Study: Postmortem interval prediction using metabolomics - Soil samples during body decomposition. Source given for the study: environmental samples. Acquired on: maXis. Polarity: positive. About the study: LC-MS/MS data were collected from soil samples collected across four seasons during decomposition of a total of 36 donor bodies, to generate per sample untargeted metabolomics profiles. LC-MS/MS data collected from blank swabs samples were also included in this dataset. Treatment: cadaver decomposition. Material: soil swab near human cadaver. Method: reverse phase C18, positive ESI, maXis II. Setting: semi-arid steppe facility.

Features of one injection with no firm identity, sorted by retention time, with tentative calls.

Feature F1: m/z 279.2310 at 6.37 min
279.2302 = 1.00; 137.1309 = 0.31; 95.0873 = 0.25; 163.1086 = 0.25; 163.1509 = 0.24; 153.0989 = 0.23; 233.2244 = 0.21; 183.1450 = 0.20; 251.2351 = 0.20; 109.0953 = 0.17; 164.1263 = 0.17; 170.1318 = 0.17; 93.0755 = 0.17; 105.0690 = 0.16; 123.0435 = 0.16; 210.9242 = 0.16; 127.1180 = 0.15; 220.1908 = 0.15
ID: Tentative composition C18H31O2+. Some main peaks are unassigned, so the spectrum may be mixed.

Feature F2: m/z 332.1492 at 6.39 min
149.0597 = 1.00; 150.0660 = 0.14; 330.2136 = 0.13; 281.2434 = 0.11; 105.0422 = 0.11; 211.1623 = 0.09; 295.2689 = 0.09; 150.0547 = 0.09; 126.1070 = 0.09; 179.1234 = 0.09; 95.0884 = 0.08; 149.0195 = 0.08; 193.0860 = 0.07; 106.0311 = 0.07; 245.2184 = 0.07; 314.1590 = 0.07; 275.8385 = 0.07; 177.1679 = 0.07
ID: Ion formula C18H22NO5+; adduct and structure open. A better scan would help confirm this.
Peak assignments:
149.0597 C9H9O2+
150.0547 C8H8NO2+
193.0860 C11H13O3+
Possible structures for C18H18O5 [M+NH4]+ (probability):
Diethylene glycol dibenzoate, O=C(OCCOCCOC(=O)c1ccccc1)c1ccccc1: 0.30
other: 0.70

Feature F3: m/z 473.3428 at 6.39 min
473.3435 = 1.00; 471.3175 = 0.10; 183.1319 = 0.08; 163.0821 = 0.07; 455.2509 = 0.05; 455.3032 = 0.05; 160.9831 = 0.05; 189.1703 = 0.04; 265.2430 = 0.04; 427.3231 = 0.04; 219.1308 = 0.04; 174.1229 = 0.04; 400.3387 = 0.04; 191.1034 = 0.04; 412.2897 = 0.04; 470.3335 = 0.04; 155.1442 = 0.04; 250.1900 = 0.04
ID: Tentative composition C24H50NaO7+. Another ion of the same compound would help confirm this.

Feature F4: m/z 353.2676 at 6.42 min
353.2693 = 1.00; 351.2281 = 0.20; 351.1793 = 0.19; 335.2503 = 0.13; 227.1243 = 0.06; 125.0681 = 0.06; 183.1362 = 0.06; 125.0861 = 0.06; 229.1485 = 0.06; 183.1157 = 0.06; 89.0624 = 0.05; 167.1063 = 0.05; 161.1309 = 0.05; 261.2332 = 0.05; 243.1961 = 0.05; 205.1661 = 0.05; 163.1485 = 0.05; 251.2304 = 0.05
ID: Ion formula C21H37O4+; adduct and structure open. A better scan would help confirm this.

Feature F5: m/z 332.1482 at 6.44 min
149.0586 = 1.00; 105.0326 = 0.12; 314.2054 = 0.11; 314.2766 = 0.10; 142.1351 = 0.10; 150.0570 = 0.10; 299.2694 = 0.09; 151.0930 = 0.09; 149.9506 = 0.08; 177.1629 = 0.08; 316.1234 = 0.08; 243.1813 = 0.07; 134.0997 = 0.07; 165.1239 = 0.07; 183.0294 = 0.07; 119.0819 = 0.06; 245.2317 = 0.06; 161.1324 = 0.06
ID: Tentative composition C18H22NO5+.
Peak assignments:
105.0326 C7H5O+
149.0586 C9H9O2+
161.1324 C12H17+
183.0294 C8H7O5+

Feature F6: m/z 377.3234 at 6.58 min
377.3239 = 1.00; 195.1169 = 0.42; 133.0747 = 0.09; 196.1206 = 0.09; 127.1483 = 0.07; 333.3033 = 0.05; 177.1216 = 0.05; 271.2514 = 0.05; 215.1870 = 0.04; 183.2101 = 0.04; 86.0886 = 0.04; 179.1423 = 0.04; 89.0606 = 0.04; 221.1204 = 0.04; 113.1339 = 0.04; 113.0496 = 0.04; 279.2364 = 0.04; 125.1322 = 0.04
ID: Ion formula C21H45O5+; adduct and structure open. A better scan would help confirm this.

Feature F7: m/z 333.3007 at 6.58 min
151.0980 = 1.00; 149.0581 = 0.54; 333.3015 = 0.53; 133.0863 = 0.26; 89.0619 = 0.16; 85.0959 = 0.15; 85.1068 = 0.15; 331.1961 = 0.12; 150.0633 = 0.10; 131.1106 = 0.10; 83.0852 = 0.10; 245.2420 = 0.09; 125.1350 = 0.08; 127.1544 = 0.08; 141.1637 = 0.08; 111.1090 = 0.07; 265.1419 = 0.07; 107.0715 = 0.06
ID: Tentative composition C19H41O4+.

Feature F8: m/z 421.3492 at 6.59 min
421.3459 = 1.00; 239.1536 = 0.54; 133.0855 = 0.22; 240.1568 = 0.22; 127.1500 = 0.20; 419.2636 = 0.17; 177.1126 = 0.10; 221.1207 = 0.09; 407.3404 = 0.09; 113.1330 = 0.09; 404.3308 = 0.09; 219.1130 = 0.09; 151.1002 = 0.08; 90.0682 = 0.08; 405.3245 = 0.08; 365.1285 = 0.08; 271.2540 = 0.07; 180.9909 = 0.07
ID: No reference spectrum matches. Formula: undetermined. By mass alone: 113.1330 C8H17+.

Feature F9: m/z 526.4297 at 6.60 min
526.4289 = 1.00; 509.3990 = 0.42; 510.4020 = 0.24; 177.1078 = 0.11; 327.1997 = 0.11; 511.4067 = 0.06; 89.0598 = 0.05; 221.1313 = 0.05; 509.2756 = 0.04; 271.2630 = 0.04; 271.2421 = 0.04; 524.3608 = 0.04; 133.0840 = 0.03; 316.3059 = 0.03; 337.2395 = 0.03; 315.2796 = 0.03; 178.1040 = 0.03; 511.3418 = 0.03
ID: Tentative composition C27H60NO8+. Likely class: Organooxygen compounds. A better scan would help confirm this.
Peak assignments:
271.2421 C20H31+
271.2630 C17H35O2+
327.1997 C14H31O8+
509.3990 C27H57O8+
510.4020 C26H56NO8+
526.4289 C27H60NO8+ precursor

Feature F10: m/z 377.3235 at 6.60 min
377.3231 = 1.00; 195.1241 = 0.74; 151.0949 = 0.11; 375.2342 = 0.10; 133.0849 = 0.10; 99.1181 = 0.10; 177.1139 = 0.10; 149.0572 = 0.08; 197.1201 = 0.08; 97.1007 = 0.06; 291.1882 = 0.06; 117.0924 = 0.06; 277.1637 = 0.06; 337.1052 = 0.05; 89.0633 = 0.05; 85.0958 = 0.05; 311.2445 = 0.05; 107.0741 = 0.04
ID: Ion C21H45O5+, likely [M+H]+ of C21H44O5; structure open. A better scan would help confirm this.
Peak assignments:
97.1007 C7H13+
99.1181 C7H15+
117.0924 C6H13O2+
151.0949 C6H15O4+
195.1241 C8H19O5+
377.3231 C21H45O5+ precursor
Possible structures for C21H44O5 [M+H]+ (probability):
2-[2-[2-(2-tridecoxyethoxy)ethoxy]ethoxy]ethanol, CCCCCCCCCCCCCOCCOCCOCCOCCO: 0.31
1-[2-[2-[2-(2-pentoxyethoxy)ethoxy]ethoxy]ethoxy]octane, CCCCCCCCOCCOCCOCCOCCOCCCCC: 0.04
1-[2-[2-[2-(2-hexoxyethoxy)ethoxy]ethoxy]ethoxy]heptane, CCCCCCCOCCOCCOCCOCCOCCCCCC: 0.04
2-[2-[2-(2-tridecan-7-yloxyethoxy)ethoxy]ethoxy]ethanol, CCCCCCC(CCCCCC)OCCOCCOCCOCCO: 0.03
other: 0.58

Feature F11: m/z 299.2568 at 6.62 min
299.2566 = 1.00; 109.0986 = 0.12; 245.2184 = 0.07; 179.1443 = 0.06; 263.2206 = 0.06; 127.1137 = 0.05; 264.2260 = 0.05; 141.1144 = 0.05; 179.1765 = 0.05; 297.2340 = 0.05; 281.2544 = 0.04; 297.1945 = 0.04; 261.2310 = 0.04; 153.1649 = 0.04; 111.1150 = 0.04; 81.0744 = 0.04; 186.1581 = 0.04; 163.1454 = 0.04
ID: Tentative composition C18H35O3+. A better scan would help confirm this.

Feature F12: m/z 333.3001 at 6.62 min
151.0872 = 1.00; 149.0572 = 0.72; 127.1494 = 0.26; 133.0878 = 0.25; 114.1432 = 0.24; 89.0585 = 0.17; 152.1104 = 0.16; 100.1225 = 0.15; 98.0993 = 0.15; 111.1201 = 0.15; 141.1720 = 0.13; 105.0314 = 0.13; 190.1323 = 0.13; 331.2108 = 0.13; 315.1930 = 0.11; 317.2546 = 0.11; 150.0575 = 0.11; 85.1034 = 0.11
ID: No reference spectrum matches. Formula: undetermined. By mass alone: 127.1494 C9H19+, 89.0585 C4H9O2+.

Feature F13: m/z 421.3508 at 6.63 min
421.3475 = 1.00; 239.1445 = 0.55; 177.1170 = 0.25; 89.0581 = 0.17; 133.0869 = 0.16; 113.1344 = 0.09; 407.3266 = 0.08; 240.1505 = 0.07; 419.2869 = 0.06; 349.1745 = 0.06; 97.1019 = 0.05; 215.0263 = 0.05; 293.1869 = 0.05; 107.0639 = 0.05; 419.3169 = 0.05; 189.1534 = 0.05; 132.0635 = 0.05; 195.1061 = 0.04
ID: Tentative composition C23H49O6+. A better scan would help confirm this.

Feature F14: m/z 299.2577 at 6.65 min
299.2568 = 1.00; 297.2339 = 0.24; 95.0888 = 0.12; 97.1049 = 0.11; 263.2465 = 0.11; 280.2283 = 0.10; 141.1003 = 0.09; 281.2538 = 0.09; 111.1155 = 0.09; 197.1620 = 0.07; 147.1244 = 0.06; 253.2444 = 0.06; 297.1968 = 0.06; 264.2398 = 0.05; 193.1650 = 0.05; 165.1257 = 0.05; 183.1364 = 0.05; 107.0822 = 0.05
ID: Tentative composition C18H35O3+. A better scan would help confirm this.

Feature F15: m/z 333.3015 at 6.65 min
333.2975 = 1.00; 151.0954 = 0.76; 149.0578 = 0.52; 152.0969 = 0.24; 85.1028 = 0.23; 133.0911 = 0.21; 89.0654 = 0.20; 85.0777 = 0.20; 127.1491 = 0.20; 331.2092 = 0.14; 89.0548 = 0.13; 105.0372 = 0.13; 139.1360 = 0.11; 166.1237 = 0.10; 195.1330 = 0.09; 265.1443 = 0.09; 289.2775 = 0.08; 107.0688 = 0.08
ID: Tentative composition C19H41O4+. A better scan would help confirm this.
